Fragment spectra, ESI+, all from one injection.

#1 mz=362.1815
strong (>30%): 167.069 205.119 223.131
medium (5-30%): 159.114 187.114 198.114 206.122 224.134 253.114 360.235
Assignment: Composition C16H28NO8+; not identified further. This scan alone may not settle the call. Retention time: 110 s.

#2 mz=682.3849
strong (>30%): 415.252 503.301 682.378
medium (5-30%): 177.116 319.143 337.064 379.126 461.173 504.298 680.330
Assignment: Composition C28H60NO17+; not identified further. This scan alone may not settle the call. Retention time: 125 s.

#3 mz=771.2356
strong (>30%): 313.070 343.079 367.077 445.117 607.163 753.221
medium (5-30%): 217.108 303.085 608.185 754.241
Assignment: Best ion formula, uncertain: C34H43O20+. Retention time: 133 s.
Annotated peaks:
m/z 753.221 C34H41O19+ (H2O lost)
m/z 445.117 C15H25O15+
m/z 343.079 C18H15O7+
m/z 313.070 C17H13O6+
m/z 303.085 C16H15O6+
m/z 217.108 C10H17O5+

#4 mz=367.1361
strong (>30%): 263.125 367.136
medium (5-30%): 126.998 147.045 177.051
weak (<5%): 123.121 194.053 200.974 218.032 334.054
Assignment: Best ion formula, uncertain: C16H24NaO8+. Retention time: 111 s.
Annotated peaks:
m/z 367.136 C16H24NaO8+ precursor
m/z 177.051 C8H10NaO3+
m/z 147.045 C9H7O2+

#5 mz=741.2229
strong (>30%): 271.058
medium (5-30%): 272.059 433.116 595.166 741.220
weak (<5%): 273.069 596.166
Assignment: Likely formula C33H40O19 ([M+H]+, ion C33H41O19+). Retention time: 118 s.
Annotated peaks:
m/z 741.220 C33H41O19+ precursor
m/z 595.166 C27H31O15+
m/z 433.116 C14H25O15+
m/z 271.058 C15H11O5+

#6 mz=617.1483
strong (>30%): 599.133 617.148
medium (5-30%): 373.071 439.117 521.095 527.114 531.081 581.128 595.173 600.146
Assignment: Best ion formula, uncertain: C27H30NaO15+. Retention time: 109 s.
Annotated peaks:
m/z 617.148 C27H30NaO15+ precursor
m/z 599.133 C27H28NaO14+ (H2O lost)
m/z 521.095 C23H21O14+ (C4H9NaO lost)
m/z 373.071 C13H18NaO11+
Possible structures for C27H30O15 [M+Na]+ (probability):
24% Vicenin 2, O=c1cc(-c2ccc(O)cc2)oc2c(C3OC(CO)C(O)C(O)C3O)c(O)c(C3OC(CO)C(O)C(O)C3O)c(O)c12
5% O=C(C=Cc1ccc(O)cc1)C1=C(O)C2=C(OC3C2OC(CO)C(O)C3O)C(O)(C2OC(CO)C(O)C(O)C2O)C1=O
71% something else

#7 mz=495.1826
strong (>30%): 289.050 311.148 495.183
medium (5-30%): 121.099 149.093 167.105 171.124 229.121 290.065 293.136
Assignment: Best ion formula, uncertain: C24H31O11+. This scan alone may not settle the call. Retention time: 130 s.

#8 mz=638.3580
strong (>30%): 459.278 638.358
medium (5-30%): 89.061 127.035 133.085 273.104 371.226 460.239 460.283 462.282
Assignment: Likely formula C26H52O16 ([M+NH4]+, ion C26H56NO16+). This scan alone may not settle the call. Retention time: 116 s.
Annotated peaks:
m/z 638.358 C26H56NO16+ precursor
m/z 460.239 C18H38NO12+
m/z 459.278 C20H43O11+
m/z 371.226 C16H35O9+
m/z 133.085 C6H13O3+
Possible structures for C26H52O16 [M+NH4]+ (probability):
19% OCCOCCOCCOCCOCCOCCOCCOCCOCCOCCOC1OC(CO)C(O)C(O)C1O (in silico)
81% something else

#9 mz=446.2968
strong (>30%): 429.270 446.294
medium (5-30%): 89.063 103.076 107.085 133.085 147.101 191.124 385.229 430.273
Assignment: Best ion formula, uncertain: C19H44NO10+. Retention time: 142 s.
Annotated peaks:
m/z 446.294 C19H44NO10+ precursor
m/z 429.270 C19H41O10+ (NH3 lost)
m/z 147.101 C7H15O3+
m/z 133.085 C6H13O3+
m/z 107.085 C8H11+
m/z 103.076 C5H11O2+
Possible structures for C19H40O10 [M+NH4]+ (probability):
38% nonaethylene glycol monomethyl ether, COCCOCCOCCOCCOCCOCCOCCOCCOCCO
62% something else

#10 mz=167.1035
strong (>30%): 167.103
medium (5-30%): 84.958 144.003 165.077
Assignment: Best ion formula, uncertain: C6H11N6+. This scan alone may not settle the call. Retention time: 120 s.

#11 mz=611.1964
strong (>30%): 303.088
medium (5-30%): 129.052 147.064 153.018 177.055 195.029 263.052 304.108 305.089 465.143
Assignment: Likely Hesperidin, COc1ccc(C2CC(=O)c3c(O)cc(OC4OC(COC5OC(C)C(O)C(O)C5O)C(O)C(O)C4O)cc3O2)cc1O or a close isomer (C28H34O15, [M+H]+). Retention time: 131 s.
Annotated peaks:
m/z 303.088 C16H15O6+
m/z 263.052 C13H11O6+
m/z 195.029 C9H7O5+
m/z 177.055 C10H9O3+
m/z 153.018 C7H5O4+
m/z 147.064 C6H11O4+
Possible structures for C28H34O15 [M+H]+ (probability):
25% Hesperidin, COc1ccc(C2CC(=O)c3c(O)cc(OC4OC(COC5OC(C)C(O)C(O)C5O)C(O)C(O)C4O)cc3O2)cc1O
10% COc1ccc(C2CC(=O)c3c(O)cc(OC4OC(C)C(O)C(O)C4OC4OC(CO)C(O)C(O)C4O)cc3O2)cc1O
8% Clematin, COc1cc(C2CC(=O)c3c(O)cc(OC4OC(COC5OC(C)C(O)C(O)C5O)C(O)C(O)C4O)cc3O2)ccc1O
5% COc1cc(O)cc(C2CC(=O)c3c(O)cc(OC4OC(CO)C(O)C(O)C4OC4OC(C)C(O)C(O)C4O)cc3O2)c1
5% Neohesperidin, COc1ccc(C2CC(=O)c3c(O)cc(OC4OC(CO)C(O)C(O)C4OC4OC(C)C(O)C(O)C4O)cc3O2)cc1O
47% something else

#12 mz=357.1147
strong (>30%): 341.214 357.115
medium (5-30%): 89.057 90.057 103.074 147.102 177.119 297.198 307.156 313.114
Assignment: Best ion formula, uncertain: C14H22NaO9+. Another ion of the same compound would help confirm this. Retention time: 122 s.

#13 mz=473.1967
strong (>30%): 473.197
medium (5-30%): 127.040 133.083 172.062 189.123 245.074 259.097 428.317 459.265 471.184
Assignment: Best ion formula, uncertain: C22H33O11+. This scan alone may not settle the call. Retention time: 126 s.

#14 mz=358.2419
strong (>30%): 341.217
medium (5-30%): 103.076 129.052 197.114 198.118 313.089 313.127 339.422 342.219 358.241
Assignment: Likely formula C15H32O8 ([M+NH4]+, ion C15H36NO8+). Class: Organooxygen compounds. This scan alone may not settle the call. Retention time: 123 s.
Annotated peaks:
m/z 358.241 C15H36NO8+ precursor
m/z 341.217 C15H33O8+ (NH3 lost)
m/z 103.076 C5H11O2+
Possible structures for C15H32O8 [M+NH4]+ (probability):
40% COCCOCCOCCOCCOCCOCCOCCO
22% OCCCOCCOCCOCCOCCOCCOCCO
3% CC(O)COCCOCCOCCOCCOCCOCCO
35% something else

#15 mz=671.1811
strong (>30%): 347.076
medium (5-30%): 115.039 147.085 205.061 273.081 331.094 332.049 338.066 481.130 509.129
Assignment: Best ion formula, uncertain: C29H35O18+. Retention time: 141 s.
Annotated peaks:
m/z 509.129 C23H25O13+
m/z 481.130 C22H25O12+
m/z 347.076 C17H15O8+
m/z 331.094 C21H15O4+
m/z 273.081 C8H17O10+
m/z 115.039 C5H7O3+

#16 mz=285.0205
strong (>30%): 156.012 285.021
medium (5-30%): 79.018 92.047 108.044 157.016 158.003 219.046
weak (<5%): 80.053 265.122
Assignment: Likely Sulfachloropyridazine, Nc1ccc(S(=O)(=O)Nc2ccc(Cl)nn2)cc1 (C10H9ClN4O2S, [M+H]+). Class: Benzene and substituted derivatives. Retention time: 136 s.
Annotated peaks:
m/z 285.021 C10H10ClN4O2S+ precursor
m/z 156.012 C6H6NO2S+ (*S(=O)(=O)c1ccc(N)cc1)
m/z 108.044 C6H6NO+
m/z 79.018 C5H3O+
Possible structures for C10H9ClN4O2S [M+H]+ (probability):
87% Sulfachloropyridazine, Nc1ccc(S(=O)(=O)Nc2ccc(Cl)nn2)cc1
4% Sulfaclozine, Nc1ccc(S(=O)(=O)Nc2cncc(Cl)n2)cc1
9% something else

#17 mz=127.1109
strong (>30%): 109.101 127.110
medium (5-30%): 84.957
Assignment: Likely formula C8H14O ([M+H]+, ion C8H15O+). Retention time: 122 s.
Annotated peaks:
m/z 127.110 C8H15O+ precursor
m/z 109.101 C8H13+ (H2O lost)

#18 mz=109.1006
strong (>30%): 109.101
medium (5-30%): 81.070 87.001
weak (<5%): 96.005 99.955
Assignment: Best ion formula, uncertain: C8H13+. This scan alone may not settle the call. Retention time: 136 s.

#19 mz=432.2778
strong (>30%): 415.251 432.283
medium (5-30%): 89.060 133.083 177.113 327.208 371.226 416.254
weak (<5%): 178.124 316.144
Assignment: Likely Nonaethylene glycol, OCCOCCOCCOCCOCCOCCOCCOCCOCCO (C18H38O10, [M+NH4]+). Retention time: 117 s.
Annotated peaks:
m/z 432.283 C18H42NO10+ precursor
m/z 415.251 C18H39O10+ (NH3 lost)
m/z 371.226 C16H35O9+ (*OCCOCCOCCOCCOCCOCCOCCOCCO)
m/z 178.124 C11H16NO+
m/z 177.113 C8H17O4+ (*CCOCCOCCOCCO)
m/z 89.060 C4H9O2+ (*CCOCCO)
Possible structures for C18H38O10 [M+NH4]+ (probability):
82% Nonaethylene glycol, OCCOCCOCCOCCOCCOCCOCCOCCOCCO
18% something else

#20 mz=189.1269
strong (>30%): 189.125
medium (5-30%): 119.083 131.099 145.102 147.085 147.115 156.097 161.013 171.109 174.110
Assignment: Composition C13H17O+; not identified further. This scan alone may not settle the call. Retention time: 130 s.

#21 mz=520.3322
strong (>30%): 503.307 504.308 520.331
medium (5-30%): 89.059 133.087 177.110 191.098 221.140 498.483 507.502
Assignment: Best ion formula, uncertain: C22H50NO12+. Retention time: 136 s.
Annotated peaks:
m/z 520.331 C22H50NO12+ precursor
m/z 503.307 C22H47O12+ (NH3 lost)
m/z 177.110 C8H17O4+
m/z 133.087 C6H13O3+
m/z 89.059 C4H9O2+

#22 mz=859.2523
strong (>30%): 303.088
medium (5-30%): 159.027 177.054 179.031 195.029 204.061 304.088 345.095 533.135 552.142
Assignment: Best ion formula, uncertain: C37H47O23+. This scan alone may not settle the call. Retention time: 147 s.
Annotated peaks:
m/z 533.135 C18H29O18+
m/z 345.095 C18H17O7+
m/z 195.029 C9H7O5+
m/z 177.054 C10H9O3+
m/z 159.027 C6H7O5+

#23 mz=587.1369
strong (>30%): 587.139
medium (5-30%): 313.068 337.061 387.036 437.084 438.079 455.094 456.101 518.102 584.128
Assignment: Likely Isovitexin 2''-O-arabinoside, O=c1cc(-c2ccc(O)cc2)oc2cc(O)c(C3OC(CO)C(O)C(O)C3OC3OCC(O)C(O)C3O)c(O)c12 or a close isomer (C26H28O14, [M+Na]+). Retention time: 135 s.
Annotated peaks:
m/z 587.139 C26H28NaO14+ precursor
m/z 455.094 C21H20NaO10+
m/z 387.036 C18H11O10+
m/z 337.061 C8H17O14+
Possible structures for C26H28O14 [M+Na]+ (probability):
6% O=c1cc(-c2ccc(O)cc2)oc2c(C3OC(CO)C(O)C(O)C3OC3OC(CO)C(O)C3O)c(O)cc(O)c12
4% Isovitexin 2''-O-arabinoside, O=c1cc(-c2ccc(O)cc2)oc2cc(O)c(C3OC(CO)C(O)C(O)C3OC3OCC(O)C(O)C3O)c(O)c12
3% O=c1cc(-c2ccc(O)cc2)oc2c(C3OC(CO)C(O)C(O)C3OC3OCC(O)C(O)C3O)c(O)cc(O)c12
87% something else

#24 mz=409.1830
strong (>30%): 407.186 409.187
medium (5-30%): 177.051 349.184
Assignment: Best ion formula, uncertain: C16H34KO9+. Another ion of the same compound would help confirm this. Some main peaks are unassigned, so the spectrum may be mixed. Retention time: 110 s.

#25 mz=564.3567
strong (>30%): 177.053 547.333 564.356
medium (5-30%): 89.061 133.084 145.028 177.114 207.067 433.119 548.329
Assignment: Best ion formula, uncertain: C24H54NO13+. Retention time: 144 s.
Annotated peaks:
m/z 564.356 C24H54NO13+ precursor
m/z 548.329 C23H50NO13+ (CH4 lost)
m/z 547.333 C24H51O13+ (NH3 lost)
m/z 177.053 C10H9O3+
m/z 145.028 C9H5O2+
m/z 133.084 C6H13O3+
m/z 89.061 C4H9O2+

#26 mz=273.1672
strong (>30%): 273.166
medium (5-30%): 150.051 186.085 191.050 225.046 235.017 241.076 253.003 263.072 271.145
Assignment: Composition C12H26NaO5+; not identified further. Another ion of the same compound would help confirm this. Retention time: 141 s.

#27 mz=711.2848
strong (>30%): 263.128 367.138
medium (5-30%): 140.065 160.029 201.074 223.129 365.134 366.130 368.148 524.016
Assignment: Composition C32H48NaO16+; not identified further. This scan alone may not settle the call. Retention time: 111 s.
Annotated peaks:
m/z 263.128 C15H19O4+
m/z 223.129 C11H20NaO3+

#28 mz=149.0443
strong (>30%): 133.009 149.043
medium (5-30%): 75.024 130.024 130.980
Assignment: Best ion formula, uncertain: C5H9O5+. This scan alone may not settle the call. Retention time: 144 s.

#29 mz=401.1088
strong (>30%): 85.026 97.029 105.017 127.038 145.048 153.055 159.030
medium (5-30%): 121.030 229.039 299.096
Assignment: Best ion formula, uncertain: C17H21O11+. This scan alone may not settle the call. Retention time: 148 s.
Annotated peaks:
m/z 159.030 C6H7O5+
m/z 153.055 C8H9O3+
m/z 145.048 C6H9O4+
m/z 127.038 C6H7O3+
m/z 105.017 C3H5O4+
m/z 97.029 C5H5O2+

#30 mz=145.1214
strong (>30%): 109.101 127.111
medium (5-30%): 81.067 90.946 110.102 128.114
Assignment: Likely formula C8H16O2 ([M+H]+, ion C8H17O2+). Retention time: 121 s.
Annotated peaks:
m/z 127.111 C8H15O+ (H2O lost)
m/z 109.101 C8H13+ (2 H2O lost)
Possible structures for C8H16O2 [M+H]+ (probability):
13% Tetrahydro-2,5-dimethyl-2H-pyranmethanol, CC1CCC(C)(CO)OC1
87% something else

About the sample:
Species: Citrus sinensis
Mass spectrometer: maXis 4G
Extract: ethanol (100%)
Material: leaf
Study: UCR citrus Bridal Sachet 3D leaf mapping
Keywords: citrus, orange, HLB, greening, leaf
